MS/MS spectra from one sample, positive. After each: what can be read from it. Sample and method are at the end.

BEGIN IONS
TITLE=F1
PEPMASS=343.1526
91.0517 13
95.0458 5
105.0325 95 C7H5O+
106.0359 10
109.0652 5 C7H9O+
109.1069 5
119.0482 100 C8H7O+
136.0435 4
137.0267 6
149.0594 35 C9H9O2+
158.9684 4
163.0743 61 C10H11O2+
163.1008 7
165.0522 5
179.0557 4
193.1257 10
194.9196 4
203.0563 5
216.0267 5
267.0458 4
267.0694 4
313.0952 5
END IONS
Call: [M+H]+ of C20H22O5; probably Di(propylene glycol) dibenzoate, CC(COCC(C)OC(=O)c1ccccc1)OC(=O)c1ccccc1 or a near isomer. Estimated probability 0.88. Elutes at 6.7 min.
Candidates for C20H22O5 [M+H]+, with the chance of each: 0.45 Di(propylene glycol) dibenzoate, CC(COCC(C)OC(=O)c1ccccc1)OC(=O)c1ccccc1; 0.10 2-(2-benzoyloxypropoxy)propyl benzoate, CC(COC(=O)c1ccccc1)OCC(C)OC(=O)c1ccccc1; 0.08 3-(3-benzoyloxypropoxy)propyl benzoate, O=C(OCCCOCCCOC(=O)c1ccccc1)c1ccccc1; 0.03 2-(1-benzoyloxypropan-2-yloxy)propyl benzoate, CC(COC(=O)c1ccccc1)OC(C)COC(=O)c1ccccc1; 0.34 something else

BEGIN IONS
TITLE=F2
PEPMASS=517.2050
105.0335 15 C7H5O+
113.0597 4
149.0589 100 C9H9O2+
150.0623 11
193.0864 5 C11H13O3+
END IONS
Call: Best ion formula, uncertain: C27H33O10+. Estimated probability 0.90. Elutes at 6.8 min.

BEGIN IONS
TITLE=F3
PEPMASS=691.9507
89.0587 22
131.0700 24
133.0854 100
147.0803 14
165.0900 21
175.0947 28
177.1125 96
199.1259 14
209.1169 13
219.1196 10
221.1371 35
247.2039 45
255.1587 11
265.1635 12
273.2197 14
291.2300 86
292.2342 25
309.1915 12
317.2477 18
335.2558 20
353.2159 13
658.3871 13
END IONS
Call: By mass alone: 131.0700 C6H11O3+, 89.0587 C4H9O2+. Formula: undetermined. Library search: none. Elutes at 7.0 min.

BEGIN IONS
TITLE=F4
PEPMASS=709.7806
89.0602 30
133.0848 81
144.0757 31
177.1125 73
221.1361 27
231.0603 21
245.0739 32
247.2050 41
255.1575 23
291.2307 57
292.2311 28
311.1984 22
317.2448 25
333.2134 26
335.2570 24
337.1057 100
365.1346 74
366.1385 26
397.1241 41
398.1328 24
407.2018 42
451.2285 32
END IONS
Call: By mass alone: 144.0757 C5H10N3O2+, 89.0602 C4H9O2+. Formula: undetermined. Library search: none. Elutes at 6.8 min.

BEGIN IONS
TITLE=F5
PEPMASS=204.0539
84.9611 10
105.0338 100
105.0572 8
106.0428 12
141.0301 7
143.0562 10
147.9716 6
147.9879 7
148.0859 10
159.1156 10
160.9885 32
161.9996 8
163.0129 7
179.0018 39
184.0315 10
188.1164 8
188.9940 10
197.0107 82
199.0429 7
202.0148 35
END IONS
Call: Formula: undetermined. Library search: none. Elutes at 6.5 min.

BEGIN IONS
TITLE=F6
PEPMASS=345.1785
91.0558 10
105.0329 57 C7H5O+
106.0369 4
119.0488 78 C8H7O+
120.0515 4
149.0597 57 C9H9O2+
150.0631 6
163.0742 100 C10H11O2+
164.0797 14
END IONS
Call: Best ion formula, uncertain: C19H25N2O4+. Estimated probability 0.74. Elutes at 6.7 min.

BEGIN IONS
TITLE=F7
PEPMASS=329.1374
91.0537 11 C7H7+
105.0335 93 C7H5O+
119.0492 45 C8H7O+
119.0886 3
121.0586 3
149.0592 100 C9H9O2+
163.0742 41 C10H11O2+
164.0793 5
311.1918 3
END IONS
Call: [M+H]+ of C19H20O5; best candidate, uncertain: 2-(2-benzoyloxyethoxy)ethyl 4-methylbenzoate, Cc1ccc(C(=O)OCCOCCOC(=O)c2ccccc2)cc1. Estimated probability 0.57. Elutes at 6.7 min.
Candidates for C19H20O5 [M+H]+, with the chance of each: 0.57 2-(2-benzoyloxyethoxy)ethyl 4-methylbenzoate, Cc1ccc(C(=O)OCCOCCOC(=O)c2ccccc2)cc1; 0.43 something else

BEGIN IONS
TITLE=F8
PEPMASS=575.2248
121.0633 3
261.1087 42 C13H18NaO4+
337.1030 100 C18H18NaO5+
338.1075 16
339.1038 3
365.1334 15 C20H22NaO5+
366.1400 4
END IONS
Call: Best ion formula, uncertain: C31H36NaO9+. Estimated probability 0.60. Elutes at 6.7 min.

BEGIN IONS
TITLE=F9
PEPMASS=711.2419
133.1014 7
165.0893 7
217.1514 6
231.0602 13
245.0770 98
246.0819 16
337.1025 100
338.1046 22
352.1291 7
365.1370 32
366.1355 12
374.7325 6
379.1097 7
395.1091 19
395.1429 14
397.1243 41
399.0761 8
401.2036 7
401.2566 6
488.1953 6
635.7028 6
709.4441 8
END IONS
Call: By mass alone: 133.1014 C10H13+. Formula: undetermined. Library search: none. Elutes at 6.7 min.

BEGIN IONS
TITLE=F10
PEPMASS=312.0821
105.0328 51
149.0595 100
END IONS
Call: Tentative formulas, best first: C15H13F3NO3+ (score 0.15, explains 82%). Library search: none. Elutes at 6.5 min.

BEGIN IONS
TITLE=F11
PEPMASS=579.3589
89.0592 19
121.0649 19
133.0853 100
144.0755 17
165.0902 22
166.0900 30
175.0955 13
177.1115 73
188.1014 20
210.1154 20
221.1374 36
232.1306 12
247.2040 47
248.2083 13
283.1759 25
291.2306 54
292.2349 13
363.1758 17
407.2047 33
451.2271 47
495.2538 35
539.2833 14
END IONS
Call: By mass alone: 144.0755 C5H10N3O2+, 121.0649 C8H9O+, 89.0592 C4H9O2+. Formula: undetermined. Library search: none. Elutes at 6.9 min.

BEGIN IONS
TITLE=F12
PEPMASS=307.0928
93.0668 6
105.0329 100 C7H5O+
105.0913 7
125.0242 7
141.0411 9
143.1031 9
160.9938 8
163.0759 21
164.0815 11
165.0884 12
166.0968 5
172.1200 9
176.0689 7
178.9995 6
189.0407 6
212.2353 7
215.0216 6
230.9957 5
235.1298 7
282.1611 5
END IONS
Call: Likely formula C17H16O4 ([M+Na]+, ion C17H16NaO4+). A better scan would help confirm this. Estimated probability 0.83. Elutes at 6.8 min.
Candidates for C17H16O4 [M+Na]+, with the chance of each: 0.18 CC(COC(=O)c1ccccc1)OC(=O)c1ccccc1; 0.82 something else

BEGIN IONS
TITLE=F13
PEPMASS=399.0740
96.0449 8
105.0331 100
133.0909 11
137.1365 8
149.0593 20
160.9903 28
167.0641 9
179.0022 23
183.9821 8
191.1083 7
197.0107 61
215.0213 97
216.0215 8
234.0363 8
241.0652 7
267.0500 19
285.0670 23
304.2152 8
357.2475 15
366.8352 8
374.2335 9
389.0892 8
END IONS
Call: By mass alone: 96.0449 C5H6NO+. Tentative formulas, best first: C18H15N4O5S+ (score 0.17, explains 79%). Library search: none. Elutes at 6.5 min.

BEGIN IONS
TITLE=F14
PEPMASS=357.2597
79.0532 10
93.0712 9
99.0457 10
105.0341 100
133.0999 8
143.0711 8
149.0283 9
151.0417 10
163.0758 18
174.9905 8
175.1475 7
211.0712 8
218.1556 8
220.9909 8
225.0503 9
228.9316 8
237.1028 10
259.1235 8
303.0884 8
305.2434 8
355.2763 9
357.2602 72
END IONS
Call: By mass alone: 79.0532 C6H7+. Formula: undetermined. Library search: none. Elutes at 6.7 min.

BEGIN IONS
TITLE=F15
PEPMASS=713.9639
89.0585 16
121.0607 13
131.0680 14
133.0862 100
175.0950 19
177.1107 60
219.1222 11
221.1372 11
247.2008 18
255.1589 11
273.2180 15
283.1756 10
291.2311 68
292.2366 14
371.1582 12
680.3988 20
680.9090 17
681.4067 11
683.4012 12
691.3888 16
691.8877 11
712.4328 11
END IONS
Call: By mass alone: 133.0862 C6H13O3+. Formula: undetermined. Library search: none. Elutes at 7.0 min.

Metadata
Organism: Homo sapiens
Instrument: maXis
Study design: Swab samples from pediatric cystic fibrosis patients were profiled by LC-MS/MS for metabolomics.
Method: maXis LC-MS/MS
Clinical group: pediatric cystic fibrosis
Data set: Pediatric CF samples
Keywords: Cystic fibrosis, pediatric
Accession: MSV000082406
